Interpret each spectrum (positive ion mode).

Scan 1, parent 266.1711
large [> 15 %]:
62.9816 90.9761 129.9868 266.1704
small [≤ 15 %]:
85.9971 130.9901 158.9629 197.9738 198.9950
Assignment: Ion formula C13H25NNaO3+; adduct and structure open. This ion alone may not settle the call. Some main peaks are unassigned, so the spectrum may be mixed. Retention 14.1 min.

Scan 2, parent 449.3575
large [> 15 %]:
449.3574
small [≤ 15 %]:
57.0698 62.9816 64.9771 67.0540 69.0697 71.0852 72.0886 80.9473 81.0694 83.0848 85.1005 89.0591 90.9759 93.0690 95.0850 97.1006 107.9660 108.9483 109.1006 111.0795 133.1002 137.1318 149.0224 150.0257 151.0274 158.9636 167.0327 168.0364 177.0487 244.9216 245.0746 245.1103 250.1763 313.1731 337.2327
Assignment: Tentative composition C26H50NaO4+. This ion alone may not settle the call. Retention 12.7 min.

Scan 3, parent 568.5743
large [> 15 %]:
281.2936 [C18H37N2+] 282.2776 [C18H36NO+] 299.3041 [C18H39N2O+] 537.5323 [C34H69N2O2+ (CH5N lost)]
small [≤ 15 %]:
57.0698 71.0852 83.0850 85.1007 89.0591 95.0848 133.0850 158.9627 177.1112 519.5223 537.3062
Assignment: Tentatively N-[2-(hexadecanoylamino)ethyl]heptadecanamide, CCCCCCCCCCCCCCCCC(=O)NCCNC(=O)CCCCCCCCCCCCCCC or a related isomer (C35H70N2O2, [M+NH4]+). Confidence 0.59. Retention 12.7 min.
Structure candidates for C35H70N2O2 [M+NH4]+, most likely first: N-[2-(hexadecanoylamino)ethyl]heptadecanamide, CCCCCCCCCCCCCCCCC(=O)NCCNC(=O)CCCCCCCCCCCCCCC, p=59%; other, p=41%

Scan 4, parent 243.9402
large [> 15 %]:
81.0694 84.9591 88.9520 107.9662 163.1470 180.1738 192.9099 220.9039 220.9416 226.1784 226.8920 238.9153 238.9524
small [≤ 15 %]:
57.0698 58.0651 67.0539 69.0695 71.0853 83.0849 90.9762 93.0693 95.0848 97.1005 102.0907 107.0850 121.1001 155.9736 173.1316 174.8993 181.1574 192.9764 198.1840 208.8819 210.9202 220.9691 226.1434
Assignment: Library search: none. Formula: undetermined. Retention 14.5 min.

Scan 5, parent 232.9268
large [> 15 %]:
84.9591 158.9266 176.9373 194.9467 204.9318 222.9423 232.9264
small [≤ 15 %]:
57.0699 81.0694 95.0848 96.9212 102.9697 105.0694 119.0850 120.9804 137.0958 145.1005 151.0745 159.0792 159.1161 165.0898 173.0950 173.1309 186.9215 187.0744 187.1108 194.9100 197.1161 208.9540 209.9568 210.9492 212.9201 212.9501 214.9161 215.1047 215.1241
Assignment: Reads as inorganic or metal-containing ion. Confidence 0.80. Retention 16.2 min.

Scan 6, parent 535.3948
large [> 15 %]:
89.0591 133.0852 535.3912 [C30H56NaO6+ (precursor)]
small [≤ 15 %]:
57.0699 [C4H9+] 64.9771 67.0539 69.0693 [C5H9+] 71.0851 [C5H11+] 73.0279 [C3H5O2+] 73.0644 [C4H9O+] 80.0538 81.0692 [C6H9+] 83.0848 [C6H11+] 85.1006 [C6H13+] 87.0434 [C4H7O2+] 90.0621 95.0845 [C7H11+] 97.1001 [C7H13+] 102.0666 107.0845 109.1000 [C8H13+] 111.1157 117.0899 [C6H13O2+] 124.0793 131.0693 155.0977 167.0532 [C5H11O6+] 177.1111 199.1229 221.1352 226.1789 243.2038 279.2761 280.2612 297.2871 299.0605
Assignment: Ion C30H56NaO6+, likely [M+Na]+ of C30H56O6; structure open. This ion alone may not settle the call. Confidence 0.87. Retention 12.4 min.

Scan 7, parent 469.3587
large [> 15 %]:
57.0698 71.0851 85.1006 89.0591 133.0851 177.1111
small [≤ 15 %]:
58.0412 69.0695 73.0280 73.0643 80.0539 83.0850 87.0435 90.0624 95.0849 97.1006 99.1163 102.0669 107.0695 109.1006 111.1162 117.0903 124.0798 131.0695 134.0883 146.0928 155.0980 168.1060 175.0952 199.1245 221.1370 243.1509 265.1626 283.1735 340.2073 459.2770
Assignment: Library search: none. Formula: undetermined. By mass alone: 133.0851 C6H13O3+, 89.0591 C4H9O2+, 87.0435 C4H7O2+, 85.1006 C6H13+, 83.0850 C6H11+, 73.0643 C4H9O+, 73.0280 C3H5O2+, 71.0851 C5H11+, 57.0698 C4H9+. Often a marker: 133.0851 (polyethylene glycol unit), 89.0591 (polyethylene glycol unit); isomers are possible. Retention 11.6 min.

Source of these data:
Source given for the study: environmental samples
Method: laboratory 30
Material: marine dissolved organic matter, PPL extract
Extract: PPL solid-phase extraction
Study: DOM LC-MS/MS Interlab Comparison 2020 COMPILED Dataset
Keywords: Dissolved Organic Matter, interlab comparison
